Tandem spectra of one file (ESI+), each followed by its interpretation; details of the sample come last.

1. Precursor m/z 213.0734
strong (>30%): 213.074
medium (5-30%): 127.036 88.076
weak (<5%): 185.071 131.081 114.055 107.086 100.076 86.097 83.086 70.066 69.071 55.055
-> No annotation. It comes off at 1.7 min.

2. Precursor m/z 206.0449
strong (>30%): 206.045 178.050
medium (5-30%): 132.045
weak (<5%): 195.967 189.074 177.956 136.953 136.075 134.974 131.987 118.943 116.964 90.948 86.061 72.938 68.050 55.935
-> No annotation. It comes off at 1.2 min.

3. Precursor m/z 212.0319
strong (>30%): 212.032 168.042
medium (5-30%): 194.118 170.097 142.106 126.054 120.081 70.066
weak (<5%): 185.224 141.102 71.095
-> Not annotated. It comes off at 1.4 min.

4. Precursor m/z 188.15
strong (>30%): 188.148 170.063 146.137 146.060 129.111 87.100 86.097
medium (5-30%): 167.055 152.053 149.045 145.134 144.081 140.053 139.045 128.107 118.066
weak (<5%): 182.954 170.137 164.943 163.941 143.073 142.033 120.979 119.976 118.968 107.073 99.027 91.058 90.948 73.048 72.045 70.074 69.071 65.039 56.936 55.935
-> No annotation. It comes off at 1.2 min.

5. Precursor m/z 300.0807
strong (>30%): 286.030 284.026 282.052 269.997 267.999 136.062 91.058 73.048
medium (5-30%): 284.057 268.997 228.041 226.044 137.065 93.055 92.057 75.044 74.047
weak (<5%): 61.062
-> Not annotated. It comes off at 0.9 min.

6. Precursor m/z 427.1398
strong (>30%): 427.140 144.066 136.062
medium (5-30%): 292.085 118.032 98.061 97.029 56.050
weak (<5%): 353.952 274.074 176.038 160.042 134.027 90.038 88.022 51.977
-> Unassigned. It comes off at 1.3 min.

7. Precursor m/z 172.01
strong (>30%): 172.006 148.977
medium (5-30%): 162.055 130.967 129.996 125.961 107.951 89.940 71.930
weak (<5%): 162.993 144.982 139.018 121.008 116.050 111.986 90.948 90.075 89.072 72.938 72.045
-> Likely inorganic or metal-containing ion. It comes off at 1.4 min.

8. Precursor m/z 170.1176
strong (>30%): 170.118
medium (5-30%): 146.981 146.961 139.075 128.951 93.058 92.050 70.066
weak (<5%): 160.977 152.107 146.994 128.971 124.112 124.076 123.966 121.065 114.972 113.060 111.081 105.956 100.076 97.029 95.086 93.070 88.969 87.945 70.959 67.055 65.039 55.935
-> Unknown. It comes off at 1.7 min.

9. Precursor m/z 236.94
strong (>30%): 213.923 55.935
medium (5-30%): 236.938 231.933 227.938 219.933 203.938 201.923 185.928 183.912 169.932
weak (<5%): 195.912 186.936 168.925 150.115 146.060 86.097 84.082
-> Likely inorganic or metal-containing ion. It comes off at 1.8 min.

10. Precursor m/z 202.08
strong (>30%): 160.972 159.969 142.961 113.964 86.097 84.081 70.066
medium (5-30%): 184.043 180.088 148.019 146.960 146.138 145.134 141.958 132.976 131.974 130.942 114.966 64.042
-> Unknown. It comes off at 1.6 min.

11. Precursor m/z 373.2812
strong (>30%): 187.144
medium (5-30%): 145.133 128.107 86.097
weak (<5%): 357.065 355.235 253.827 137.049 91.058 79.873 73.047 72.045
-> The ion at 187.144 would be the monomer if this is a proton-bound dimer. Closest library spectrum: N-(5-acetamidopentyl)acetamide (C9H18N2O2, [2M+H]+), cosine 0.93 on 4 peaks; too weak to name it. It comes off at 1.0 min.

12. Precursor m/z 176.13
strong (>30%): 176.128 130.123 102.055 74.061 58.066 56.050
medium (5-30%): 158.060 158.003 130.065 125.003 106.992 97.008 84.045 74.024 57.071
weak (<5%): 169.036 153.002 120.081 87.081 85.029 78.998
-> Unassigned. It comes off at 1.2 min.

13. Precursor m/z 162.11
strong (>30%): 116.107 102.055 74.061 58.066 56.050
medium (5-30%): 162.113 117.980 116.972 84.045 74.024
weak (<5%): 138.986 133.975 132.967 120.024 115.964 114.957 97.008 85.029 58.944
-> No confident match or formula. It comes off at 0.5 min.

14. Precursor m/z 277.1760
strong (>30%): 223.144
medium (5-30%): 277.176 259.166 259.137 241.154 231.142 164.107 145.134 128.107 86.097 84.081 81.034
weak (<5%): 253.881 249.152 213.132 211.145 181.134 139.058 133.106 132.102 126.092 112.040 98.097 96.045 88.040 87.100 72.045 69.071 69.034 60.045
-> Unknown. It comes off at 0.3 min.

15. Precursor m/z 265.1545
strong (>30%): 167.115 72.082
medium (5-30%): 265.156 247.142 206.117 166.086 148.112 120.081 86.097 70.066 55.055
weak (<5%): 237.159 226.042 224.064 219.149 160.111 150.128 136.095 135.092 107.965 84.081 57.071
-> No annotation. It comes off at 1.8 min.

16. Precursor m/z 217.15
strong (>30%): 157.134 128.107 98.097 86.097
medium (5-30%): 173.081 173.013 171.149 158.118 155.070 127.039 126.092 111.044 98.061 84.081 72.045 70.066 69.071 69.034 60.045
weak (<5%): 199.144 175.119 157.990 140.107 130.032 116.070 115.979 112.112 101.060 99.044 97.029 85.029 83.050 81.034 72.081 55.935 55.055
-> No annotation. It comes off at 0.4 min.

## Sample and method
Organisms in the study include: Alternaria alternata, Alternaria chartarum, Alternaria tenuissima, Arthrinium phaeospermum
Acquired on: Q Exactive Plus
Preparation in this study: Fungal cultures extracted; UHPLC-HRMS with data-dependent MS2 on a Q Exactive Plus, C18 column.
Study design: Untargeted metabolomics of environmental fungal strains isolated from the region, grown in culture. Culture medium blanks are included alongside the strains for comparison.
Method: UHPLC-HRMS ddMS2 C18 Q Exactive Plus
Data set: environmental fungi dataset 01
